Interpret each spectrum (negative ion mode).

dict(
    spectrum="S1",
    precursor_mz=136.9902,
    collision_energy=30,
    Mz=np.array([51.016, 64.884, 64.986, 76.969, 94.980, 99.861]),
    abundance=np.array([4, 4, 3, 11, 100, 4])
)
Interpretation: Reads as inorganic or metal-containing ion. This scan alone may not settle the call. Estimated probability 0.78. Elutes at 18.0 min.

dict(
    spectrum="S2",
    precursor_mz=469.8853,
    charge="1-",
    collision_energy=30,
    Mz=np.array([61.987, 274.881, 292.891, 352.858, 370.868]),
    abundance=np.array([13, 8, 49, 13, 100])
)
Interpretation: Reads as inorganic or metal-containing ion. Estimated probability 0.80. Elutes at 18.0 min.

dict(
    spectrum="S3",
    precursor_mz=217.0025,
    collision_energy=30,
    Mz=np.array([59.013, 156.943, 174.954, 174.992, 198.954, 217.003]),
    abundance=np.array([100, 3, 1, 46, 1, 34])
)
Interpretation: Tentative formulas, best first: C4H11O6P2- 0.19. Precursor loses C2H2O to 174.992. Elutes at 18.0 min.

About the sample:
Species: Mus musculus
Acquired on: Thermo Q Exactive HF-X Orbitrap
Treatment: fasting 18 h
Method: HILIC negative mode
Genotype: hepatic Pptc7 knockout
Material: Liver
Extract: acetonitrile/methanol/water 4/4/2
Data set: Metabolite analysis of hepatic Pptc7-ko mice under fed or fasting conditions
